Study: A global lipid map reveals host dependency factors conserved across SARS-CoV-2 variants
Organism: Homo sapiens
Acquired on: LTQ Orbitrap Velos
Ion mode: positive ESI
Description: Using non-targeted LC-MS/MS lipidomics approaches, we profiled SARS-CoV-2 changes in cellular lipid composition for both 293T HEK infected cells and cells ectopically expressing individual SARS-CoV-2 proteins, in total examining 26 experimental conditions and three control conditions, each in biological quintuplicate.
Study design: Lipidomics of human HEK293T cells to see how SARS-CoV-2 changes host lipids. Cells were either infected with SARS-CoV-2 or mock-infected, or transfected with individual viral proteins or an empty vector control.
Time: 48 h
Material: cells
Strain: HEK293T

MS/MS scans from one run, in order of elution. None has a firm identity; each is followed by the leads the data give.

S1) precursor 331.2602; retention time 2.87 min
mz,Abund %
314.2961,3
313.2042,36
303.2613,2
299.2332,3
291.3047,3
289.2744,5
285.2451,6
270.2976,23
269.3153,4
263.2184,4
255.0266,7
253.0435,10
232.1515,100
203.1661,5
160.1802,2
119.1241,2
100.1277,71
Ion formula probably C17H35N2O4+. A better scan would help confirm this. Much of the strong signal is not assigned to this ion.

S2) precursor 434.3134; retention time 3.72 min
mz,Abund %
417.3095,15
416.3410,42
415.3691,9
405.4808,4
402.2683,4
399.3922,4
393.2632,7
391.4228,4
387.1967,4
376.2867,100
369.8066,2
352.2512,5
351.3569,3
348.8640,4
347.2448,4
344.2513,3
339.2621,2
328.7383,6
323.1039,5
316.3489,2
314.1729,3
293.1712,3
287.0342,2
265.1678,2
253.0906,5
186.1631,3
Ion formula probably C23H40N5O3+. This ion alone may not settle the call.

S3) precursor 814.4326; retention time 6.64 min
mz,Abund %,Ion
703.3639,11,C45H51O7+
609.3226,2,
419.2222,43,C27H31O4+
325.1803,8,C21H25O3+
267.1383,3,
135.0807,100,C9H11O+
107.0492,6,C7H7O+
[M+NH4]+ of C51H56O8; best candidate, uncertain: CC(C)(c1ccc(O)cc1)c1ccc(OCC(O)COc2ccc(C(C)(C)c3ccc(OCC(O)COc4ccc(C(C)(C)c5ccc(O)cc5)cc4)cc3)cc2)cc1. Class: Benzene and substituted derivatives.
Chance of each structure for C51H56O8 [M+NH4]+: CC(C)(c1ccc(O)cc1)c1ccc(OCC(O)COc2ccc(C(C)(C)c3ccc(OCC(O)COc4ccc(C(C)(C)c5ccc(O)cc5)cc4)cc3)cc2)cc1 0.59; something else 0.41

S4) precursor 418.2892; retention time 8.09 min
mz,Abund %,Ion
418.2900,28,C24H40N3OS+ precursor
283.2754,14,C17H35N2O+
240.2330,100,C15H30NO+
Ion formula probably C24H40N3OS+.

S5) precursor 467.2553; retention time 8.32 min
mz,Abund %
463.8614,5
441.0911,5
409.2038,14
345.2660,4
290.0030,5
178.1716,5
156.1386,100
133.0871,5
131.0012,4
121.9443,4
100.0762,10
Low-mass fragments fit 156.1386 C9H18NO+, 100.0762 C5H10NO+.

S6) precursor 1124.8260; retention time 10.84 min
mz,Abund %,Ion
1009.3771,3,
972.8464,4,
963.5013,3,
946.2154,3,
833.1812,3,
819.8054,3,
792.4989,3,
776.3337,3,
711.1559,3,
692.2981,3,
613.8466,3,
595.5724,3,
410.8836,3,
405.7031,3,
221.1389,2,
215.0349,2,
210.1566,3,
177.1124,31,C8H17O4+
175.0972,8,C8H15O4+
159.1018,6,C8H15O3+
133.0863,100,C6H13O3+
131.0703,11,C6H11O3+
117.0915,22,C6H13O2+
113.0601,3,
111.1169,6,C8H15+
97.1018,12,C7H13+
Ion formula probably C56H118NO20+.
Chance of each structure for C56H114O20 [M+NH4]+: CCCCCCCCCCCCCCCCCCOCCOCCOCCOCCOCCOCCOCCOCCOCCOCCOCCOCCOCCOCCOCCOCCOCCOCCOCCO 0.45; something else 0.55

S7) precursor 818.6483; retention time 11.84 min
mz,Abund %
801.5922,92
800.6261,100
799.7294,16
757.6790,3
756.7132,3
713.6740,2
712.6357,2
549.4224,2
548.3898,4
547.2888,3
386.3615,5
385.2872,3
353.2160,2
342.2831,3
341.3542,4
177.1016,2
Ion formula probably C42H90NO13+. What was isolated is the M+2 isotope of that ion.

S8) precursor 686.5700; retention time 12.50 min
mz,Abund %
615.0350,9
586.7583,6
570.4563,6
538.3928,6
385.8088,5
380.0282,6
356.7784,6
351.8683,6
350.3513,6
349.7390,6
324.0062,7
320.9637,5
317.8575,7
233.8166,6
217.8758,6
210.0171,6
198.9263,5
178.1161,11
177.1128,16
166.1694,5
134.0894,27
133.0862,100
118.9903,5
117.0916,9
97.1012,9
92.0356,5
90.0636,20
C36H78NO10+; most likely C36H74O10 as [M+NH4]+. No structure assigned. What was isolated is the M+2 isotope of that ion.

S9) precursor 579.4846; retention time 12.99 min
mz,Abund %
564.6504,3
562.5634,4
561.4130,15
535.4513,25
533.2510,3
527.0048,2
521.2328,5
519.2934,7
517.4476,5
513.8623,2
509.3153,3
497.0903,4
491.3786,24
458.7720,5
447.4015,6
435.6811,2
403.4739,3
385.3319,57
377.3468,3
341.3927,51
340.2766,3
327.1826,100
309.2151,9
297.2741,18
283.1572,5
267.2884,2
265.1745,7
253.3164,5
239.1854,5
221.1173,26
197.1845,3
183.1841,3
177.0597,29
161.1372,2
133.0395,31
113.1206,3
Ion formula probably C32H67O8+. This ion alone may not settle the call. Much of the strong signal is not assigned to this ion.

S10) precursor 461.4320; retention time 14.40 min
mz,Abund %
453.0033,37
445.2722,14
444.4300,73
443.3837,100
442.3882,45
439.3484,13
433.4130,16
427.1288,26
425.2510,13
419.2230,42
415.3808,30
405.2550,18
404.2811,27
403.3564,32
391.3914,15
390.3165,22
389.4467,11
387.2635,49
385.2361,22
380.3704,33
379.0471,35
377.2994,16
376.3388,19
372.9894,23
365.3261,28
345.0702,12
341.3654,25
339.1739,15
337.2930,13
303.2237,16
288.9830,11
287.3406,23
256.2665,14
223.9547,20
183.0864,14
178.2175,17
Unknown.

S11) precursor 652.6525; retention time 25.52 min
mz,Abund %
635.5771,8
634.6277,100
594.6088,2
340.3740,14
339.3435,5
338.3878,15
Ion formula probably C42H84NO3+. What was isolated is the M+2 isotope of that ion.
